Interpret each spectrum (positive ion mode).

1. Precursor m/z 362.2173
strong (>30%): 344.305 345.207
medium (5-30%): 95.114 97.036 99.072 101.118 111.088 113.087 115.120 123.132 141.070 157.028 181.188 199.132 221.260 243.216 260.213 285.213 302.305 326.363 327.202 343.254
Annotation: Composition C17H32NO7+; not identified further. A better scan would help confirm this. Elutes at 7.4 min.

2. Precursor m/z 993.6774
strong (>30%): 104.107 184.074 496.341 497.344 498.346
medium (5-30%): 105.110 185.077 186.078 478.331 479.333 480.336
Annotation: Tentative composition C48H101N2O14P2+. What was isolated is the M+2 isotope of that ion. Elutes at 7.6 min.

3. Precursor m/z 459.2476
strong (>30%): 459.249 [C21H41NaO7P+ precursor]
medium (5-30%): 146.982 [C2H5NaO4P+] 313.274 [C19H37O3+]
weak (<5%): 415.223 [C19H37NaO6P+ (loss of C2H4O)]
Annotation: [M+Na]+ of C21H41O7P; a weak lead is C=COP(=O)(O)OCC(O)COC(=O)CCCCCCCCCCCCCCC or something close to it. Likely class: Glycerophospholipids. Elutes at 7.6 min.
Possible structures for C21H41O7P [M+Na]+ (probability): C=COP(=O)(O)OCC(O)COC(=O)CCCCCCCCCCCCCCC (0.25); CCCCCCCCCCCCCCCC(=O)OCC(O)COP1(=O)OCCO1 (in silico) (0.10); none of these (0.65)

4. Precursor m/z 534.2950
strong (>30%): 104.107 [C5H14NO+] 475.223 [C21H41KO7P+ (loss of C3H9N)]
medium (5-30%): 534.295 [C24H50KNO7P+ precursor]
Annotation: Tentatively the lipid LPC 16:0 (C24H50NO7P, [M+K]+). Elutes at 7.6 min.

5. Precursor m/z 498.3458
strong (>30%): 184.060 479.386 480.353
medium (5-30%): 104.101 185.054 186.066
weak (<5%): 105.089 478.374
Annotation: Tentative composition C24H51NO7P+. What was isolated is the M+2 isotope of that ion. Elutes at 7.7 min.

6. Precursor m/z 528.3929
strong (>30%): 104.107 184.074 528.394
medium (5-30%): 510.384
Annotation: Losses from the precursor: H2O to 510.384. Low-mass fragments fit 104.107 C5H14NO+. Commonly read as 104.107 (choline), though other structures fit. No formula scored well. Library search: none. Elutes at 7.7 min.

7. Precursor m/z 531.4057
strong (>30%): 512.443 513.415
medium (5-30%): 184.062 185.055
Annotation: Tentative composition C33H55O5+. A better scan would help confirm this. Some main peaks are unassigned, so the spectrum may be mixed. Elutes at 7.8 min.

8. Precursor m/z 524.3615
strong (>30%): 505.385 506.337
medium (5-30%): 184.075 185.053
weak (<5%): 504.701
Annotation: Composition C26H53NO7P+; not identified further. What was isolated is the M+2 isotope of that ion. Elutes at 7.8 min.

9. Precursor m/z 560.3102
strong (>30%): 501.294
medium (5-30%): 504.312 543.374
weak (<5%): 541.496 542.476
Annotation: Composition C26H52KNO7P+; not identified further. A better scan would help confirm this. Elutes at 7.8 min.

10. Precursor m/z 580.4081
strong (>30%): 104.107 [C5H14NO+] 184.074 [C5H15NO4P+] 355.216 525.182
medium (5-30%): 95.086 [C7H11+] 97.065 [C6H9O+] 99.044 [C5H7O2+] 106.080 109.102 [C8H13+] 113.060 [C6H9O2+] 123.080 [C8H11O+] 147.117 [C11H15+] 148.848 162.213 223.937 246.750 281.249 [C18H33O2+] 337.022 356.219 393.087 441.013 469.116
Annotation: Tentative composition C28H59N3O7P+. A better scan would help confirm this. Elutes at 7.9 min.

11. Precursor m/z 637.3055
strong (>30%): 525.182 [C25H35O8P2+] 581.244 [C29H43O8P2+ (loss of C4H8)]
medium (5-30%): 337.025 [C11H15O8P2+] 393.087 [C15H23O8P2+] 582.248 637.307 [C33H51O8P2+ precursor]
weak (<5%): 469.119 [C21H27O8P2+]
Annotation: Tentative composition C33H51O8P2+. Elutes at 7.9 min.
Possible structures for C33H50O8P2 [M+H]+ (probability): CC(C)(C)c1ccc(OP2(=O)OCC3(CO2)COP(=O)(Oc2ccc(C(C)(C)C)cc2C(C)(C)C)OC3)c(C(C)(C)C)c1 (0.47); none of these (0.53)

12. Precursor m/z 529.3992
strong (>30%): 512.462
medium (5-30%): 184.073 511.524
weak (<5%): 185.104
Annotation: Tentative composition C32H53N2O4+. A better scan would help confirm this. Some main peaks are unassigned, so the spectrum may be mixed. Elutes at 7.9 min.

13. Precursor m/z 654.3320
strong (>30%): 184.074 [C5H15NO4P+] 369.183 [C19H30O5P+] 581.243 [C29H43O8P2+ (loss of C4H11N)] 598.270 [C29H46NO8P2+ (loss of C4H8)] 637.307 [C33H51O8P2+ (loss of NH3)] 654.333 [C33H54NO8P2+ precursor]
medium (5-30%): 181.027 523.356 [C30H52O5P+] 525.184 542.208 [C25H38NO8P2+]
weak (<5%): 469.107
Annotation: Tentative composition C33H54NO8P2+. A better scan would help confirm this. Elutes at 7.9 min.

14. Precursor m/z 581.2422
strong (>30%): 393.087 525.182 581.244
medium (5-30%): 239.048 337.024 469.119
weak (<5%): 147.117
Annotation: Losses from the precursor: C4H8 to 525.182. Low-mass fragments fit 147.117 C11H15+. Formula candidates: C29H43O8P2+, score 0.15. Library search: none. Elutes at 8.0 min.

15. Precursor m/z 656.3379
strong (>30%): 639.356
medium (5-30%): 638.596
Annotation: Tentative composition C33H54NO8P2+. What was isolated is the M+2 isotope of that ion. Elutes at 8.1 min.

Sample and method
MS platform: LTQ Velos ETD
Method: LC-MS/MS lipidomics positive mode
Run type: pooled QC
Data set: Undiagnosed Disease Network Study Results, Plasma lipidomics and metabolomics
